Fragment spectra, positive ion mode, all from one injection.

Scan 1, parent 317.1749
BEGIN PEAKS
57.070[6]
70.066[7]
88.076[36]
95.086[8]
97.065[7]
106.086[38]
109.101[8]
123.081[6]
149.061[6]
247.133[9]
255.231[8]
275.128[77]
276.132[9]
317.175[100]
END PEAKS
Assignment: Likely formula C19H24O4 ([M+H]+, ion C19H25O4+). tR 5.2 min.
Fragment ions: 57.070 C4H9+ | 95.086 C7H11+ | 97.065 C6H9O+ | 109.101 C8H13+ | 123.081 C8H11O+ (loss of C11H14O3) | 149.061 C9H9O2+ (loss of C10H16O2) | 247.133 C15H19O3+ (loss of C4H6O) | 275.128 C16H19O4+ (loss of C3H6) | 317.175 C19H25O4+ (precursor)

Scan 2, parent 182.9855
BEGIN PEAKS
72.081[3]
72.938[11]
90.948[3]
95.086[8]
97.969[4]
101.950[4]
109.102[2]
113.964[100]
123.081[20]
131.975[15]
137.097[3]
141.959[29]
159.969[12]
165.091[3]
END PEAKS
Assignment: Likely inorganic or metal-containing ion. tR 5.2 min.

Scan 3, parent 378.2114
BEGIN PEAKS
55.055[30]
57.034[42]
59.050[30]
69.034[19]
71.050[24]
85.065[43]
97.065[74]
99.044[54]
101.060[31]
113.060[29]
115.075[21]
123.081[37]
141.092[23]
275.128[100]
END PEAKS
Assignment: Likely formula C17H28O8 ([M+NH4]+, ion C17H32NO8+). A better scan would help confirm this. tR 5.3 min.
Fragment ions: 55.055 C4H7+ | 57.034 C3H5O+ | 59.050 C3H7O+ | 69.034 C4H5O+ | 71.050 C4H7O+ | 85.065 C5H9O+ | 97.065 C6H9O+ | 99.044 C5H7O2+ | 101.060 C5H9O2+ | 113.060 C6H9O2+ | 115.075 C6H11O2+ | 123.081 C8H11O+ | 141.092 C8H13O2+ | 275.128 C16H19O4+ (loss of CH13NO4)

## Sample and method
Species: Homo sapiens
Instrument: Q Exactive
Material: tooth crown (enamel and dentin)
Method: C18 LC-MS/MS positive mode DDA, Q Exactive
Treatment: peroxymonosulfate bleaching
Project: phase 3 300 human teeth samples
Tags: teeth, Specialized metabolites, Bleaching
